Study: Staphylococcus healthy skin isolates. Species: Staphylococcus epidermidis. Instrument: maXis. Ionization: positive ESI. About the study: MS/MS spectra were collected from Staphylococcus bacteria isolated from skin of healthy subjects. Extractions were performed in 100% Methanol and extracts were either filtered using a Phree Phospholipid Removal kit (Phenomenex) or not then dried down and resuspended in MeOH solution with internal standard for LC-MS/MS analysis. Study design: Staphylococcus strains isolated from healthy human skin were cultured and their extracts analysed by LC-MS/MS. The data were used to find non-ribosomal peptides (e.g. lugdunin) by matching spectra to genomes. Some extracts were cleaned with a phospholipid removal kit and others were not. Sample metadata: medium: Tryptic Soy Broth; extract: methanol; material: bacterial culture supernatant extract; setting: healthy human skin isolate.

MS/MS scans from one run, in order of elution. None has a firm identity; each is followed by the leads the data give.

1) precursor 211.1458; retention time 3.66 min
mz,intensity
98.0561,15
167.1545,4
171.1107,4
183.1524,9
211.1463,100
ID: The ion is C11H19N2O2+. This scan alone may not settle the call.

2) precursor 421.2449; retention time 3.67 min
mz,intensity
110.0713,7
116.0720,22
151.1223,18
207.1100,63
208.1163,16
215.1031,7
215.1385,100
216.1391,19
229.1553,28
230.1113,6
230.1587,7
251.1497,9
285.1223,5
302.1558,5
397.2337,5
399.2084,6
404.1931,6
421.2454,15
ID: Likely formula C21H32N4O5 ([M+H]+, ion C21H33N4O5+). Class: Carboxylic acids and derivatives. This scan alone may not settle the call. Confidence 0.75.

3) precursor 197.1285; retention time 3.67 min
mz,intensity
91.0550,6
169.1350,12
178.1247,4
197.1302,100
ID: Tentative composition C10H17N2O2+. Confidence 0.51.

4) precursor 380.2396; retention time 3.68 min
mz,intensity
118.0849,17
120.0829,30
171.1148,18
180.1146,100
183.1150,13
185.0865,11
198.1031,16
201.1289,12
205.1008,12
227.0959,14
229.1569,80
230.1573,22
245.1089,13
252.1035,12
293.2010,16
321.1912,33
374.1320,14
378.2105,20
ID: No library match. No formula scored well. By mass alone: 118.0849 C5H12NO2+.

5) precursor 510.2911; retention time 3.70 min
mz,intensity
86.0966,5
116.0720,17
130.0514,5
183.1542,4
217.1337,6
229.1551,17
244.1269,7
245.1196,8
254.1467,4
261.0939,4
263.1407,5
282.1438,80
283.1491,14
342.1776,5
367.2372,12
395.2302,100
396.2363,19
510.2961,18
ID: Tentative composition C24H40N5O7+. Confidence 0.60.

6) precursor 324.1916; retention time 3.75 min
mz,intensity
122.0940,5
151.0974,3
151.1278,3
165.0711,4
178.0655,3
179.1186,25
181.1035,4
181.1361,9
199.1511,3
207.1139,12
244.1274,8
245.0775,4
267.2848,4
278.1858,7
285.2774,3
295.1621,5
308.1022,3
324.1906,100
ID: Tentative composition C16H26N3O4+. This scan alone may not settle the call. Confidence 0.72.

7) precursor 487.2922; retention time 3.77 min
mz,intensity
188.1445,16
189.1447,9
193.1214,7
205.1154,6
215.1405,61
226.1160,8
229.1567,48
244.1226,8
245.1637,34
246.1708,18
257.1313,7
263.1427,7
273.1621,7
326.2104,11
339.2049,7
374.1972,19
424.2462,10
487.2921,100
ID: Likely formula C26H38N4O5 ([M+H]+, ion C26H39N4O5+). This scan alone may not settle the call. Confidence 0.72.

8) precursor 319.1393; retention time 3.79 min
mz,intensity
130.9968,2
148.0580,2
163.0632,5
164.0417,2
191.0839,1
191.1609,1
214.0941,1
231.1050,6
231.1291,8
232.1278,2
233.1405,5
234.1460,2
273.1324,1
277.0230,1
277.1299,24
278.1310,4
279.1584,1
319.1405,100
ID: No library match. No formula scored well. Losses from the precursor: C2H2O to 277.1299, C3H2O3 to 233.1405.

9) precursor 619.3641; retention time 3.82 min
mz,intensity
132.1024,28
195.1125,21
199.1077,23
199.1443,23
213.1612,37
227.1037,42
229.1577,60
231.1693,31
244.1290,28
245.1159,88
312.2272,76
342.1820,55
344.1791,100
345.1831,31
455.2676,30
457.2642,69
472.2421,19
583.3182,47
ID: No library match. No formula scored well.

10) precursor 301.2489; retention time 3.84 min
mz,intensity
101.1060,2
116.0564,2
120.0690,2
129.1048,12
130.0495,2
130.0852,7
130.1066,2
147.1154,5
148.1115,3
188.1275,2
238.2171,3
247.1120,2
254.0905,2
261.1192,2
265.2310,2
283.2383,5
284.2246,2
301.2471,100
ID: Likely formula C16H32N2O3 ([M+H]+, ion C16H33N2O3+). Class: Carboxylic acids and derivatives. Confidence 0.80.

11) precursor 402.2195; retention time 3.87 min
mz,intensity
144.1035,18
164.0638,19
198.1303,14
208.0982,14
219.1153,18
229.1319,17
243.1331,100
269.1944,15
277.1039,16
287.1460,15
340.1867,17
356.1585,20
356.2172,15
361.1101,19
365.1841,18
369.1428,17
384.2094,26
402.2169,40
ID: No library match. No formula scored well. Losses from the precursor: H2O to 384.2094, CH2O2 to 356.2172. By mass alone: 144.1035 C7H14NO2+.

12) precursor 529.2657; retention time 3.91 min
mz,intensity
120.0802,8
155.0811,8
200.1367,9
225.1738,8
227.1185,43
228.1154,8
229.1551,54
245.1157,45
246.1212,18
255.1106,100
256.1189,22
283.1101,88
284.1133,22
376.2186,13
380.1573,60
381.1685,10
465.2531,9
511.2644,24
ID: Tentative composition C27H37N4O7+. This ion alone may not settle the call. Confidence 0.77.

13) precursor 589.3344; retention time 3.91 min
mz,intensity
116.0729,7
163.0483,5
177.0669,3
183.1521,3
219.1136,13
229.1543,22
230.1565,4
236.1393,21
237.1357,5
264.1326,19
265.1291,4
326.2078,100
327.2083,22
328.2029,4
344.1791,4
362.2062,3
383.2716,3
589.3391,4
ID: Likely formula C29H44N6O7 ([M+H]+, ion C29H45N6O7+). Confidence 0.83.

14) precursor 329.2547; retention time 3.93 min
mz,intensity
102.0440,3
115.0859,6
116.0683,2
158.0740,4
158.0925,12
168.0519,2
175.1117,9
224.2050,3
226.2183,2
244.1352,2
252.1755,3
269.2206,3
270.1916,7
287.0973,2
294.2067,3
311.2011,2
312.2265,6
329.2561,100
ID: Tentative composition C16H33N4O3+. Confidence 0.60.

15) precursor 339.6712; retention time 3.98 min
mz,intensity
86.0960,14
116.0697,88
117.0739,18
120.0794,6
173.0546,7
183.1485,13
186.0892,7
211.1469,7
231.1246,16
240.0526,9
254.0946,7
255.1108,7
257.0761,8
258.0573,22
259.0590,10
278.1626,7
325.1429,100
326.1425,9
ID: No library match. No formula scored well. By mass alone: 116.0697 C5H10NO2+, 86.0960 C5H12N+.

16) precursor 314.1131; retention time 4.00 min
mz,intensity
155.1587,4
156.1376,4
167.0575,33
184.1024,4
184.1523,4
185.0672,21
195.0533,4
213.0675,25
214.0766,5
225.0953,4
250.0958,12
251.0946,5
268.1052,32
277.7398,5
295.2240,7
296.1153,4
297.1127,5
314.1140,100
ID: Tentative composition C16H16N3O4+. Confidence 0.58.

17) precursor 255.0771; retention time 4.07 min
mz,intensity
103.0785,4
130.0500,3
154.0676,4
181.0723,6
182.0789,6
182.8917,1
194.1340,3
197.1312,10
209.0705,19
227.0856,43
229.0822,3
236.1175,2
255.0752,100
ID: The ion is C14H11N2O3+. This scan alone may not settle the call.

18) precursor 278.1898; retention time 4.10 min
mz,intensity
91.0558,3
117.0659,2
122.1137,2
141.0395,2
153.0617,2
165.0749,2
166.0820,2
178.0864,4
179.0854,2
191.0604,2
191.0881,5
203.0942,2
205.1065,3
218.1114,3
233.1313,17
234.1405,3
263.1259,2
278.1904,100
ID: The ion is C20H24N+.

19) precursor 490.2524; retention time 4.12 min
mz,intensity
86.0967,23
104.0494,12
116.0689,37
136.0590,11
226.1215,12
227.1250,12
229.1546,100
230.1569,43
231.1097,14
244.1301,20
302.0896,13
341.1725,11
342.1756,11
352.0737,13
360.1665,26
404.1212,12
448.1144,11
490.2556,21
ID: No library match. No formula scored well. By mass alone: 116.0689 C5H10NO2+, 86.0967 C5H12N+.

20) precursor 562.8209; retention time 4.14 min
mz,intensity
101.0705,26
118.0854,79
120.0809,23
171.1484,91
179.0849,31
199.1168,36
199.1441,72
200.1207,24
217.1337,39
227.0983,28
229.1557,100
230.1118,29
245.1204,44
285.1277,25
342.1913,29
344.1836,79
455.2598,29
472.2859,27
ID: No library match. No formula scored well. By mass alone: 118.0854 C5H12NO2+, 101.0705 C4H9N2O+.

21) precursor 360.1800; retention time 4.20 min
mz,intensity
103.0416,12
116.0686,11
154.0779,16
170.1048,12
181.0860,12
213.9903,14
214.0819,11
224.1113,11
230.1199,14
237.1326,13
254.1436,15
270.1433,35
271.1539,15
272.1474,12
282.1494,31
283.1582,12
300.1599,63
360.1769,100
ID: Tentative composition C20H26NO5+. Confidence 0.58.

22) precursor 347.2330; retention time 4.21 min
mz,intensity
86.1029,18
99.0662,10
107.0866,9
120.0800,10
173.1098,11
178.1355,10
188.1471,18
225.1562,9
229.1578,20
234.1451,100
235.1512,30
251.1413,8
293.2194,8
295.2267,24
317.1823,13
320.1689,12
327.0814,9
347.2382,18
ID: The ion is C20H31N2O3+. This scan alone may not settle the call. Much of the strong signal is not assigned to this ion.

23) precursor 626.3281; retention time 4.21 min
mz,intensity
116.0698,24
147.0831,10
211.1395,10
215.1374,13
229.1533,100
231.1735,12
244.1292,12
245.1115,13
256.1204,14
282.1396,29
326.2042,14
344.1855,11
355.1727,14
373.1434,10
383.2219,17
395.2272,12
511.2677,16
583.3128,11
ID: Likely formula C31H43N7O7 ([M+H]+, ion C31H44N7O7+). Class: Carboxylic acids and derivatives. This scan alone may not settle the call. Confidence 0.87.

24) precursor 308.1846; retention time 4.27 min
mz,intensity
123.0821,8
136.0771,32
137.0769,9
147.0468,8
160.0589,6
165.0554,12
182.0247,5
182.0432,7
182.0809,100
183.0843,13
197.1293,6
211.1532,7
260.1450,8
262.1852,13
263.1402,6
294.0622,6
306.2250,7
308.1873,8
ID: [M+H]+ of C17H25NO4; a weak lead is Tyr-C8:0, CCCCCCCC(=O)NC(Cc1ccc(O)cc1)C(=O)O or something close to it. This scan alone may not settle the call. Confidence 0.69.
Structure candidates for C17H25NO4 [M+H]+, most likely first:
- Tyr-C8:0, CCCCCCCC(=O)NC(Cc1ccc(O)cc1)C(=O)O: 0.44
- something else: 0.56

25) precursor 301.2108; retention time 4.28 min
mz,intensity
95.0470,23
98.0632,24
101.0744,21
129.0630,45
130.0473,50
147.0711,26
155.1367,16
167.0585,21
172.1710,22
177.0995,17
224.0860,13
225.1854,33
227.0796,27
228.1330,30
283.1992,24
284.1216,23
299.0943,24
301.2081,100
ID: Tentative composition C15H29N2O4+. Much of the strong signal is not assigned to this ion.
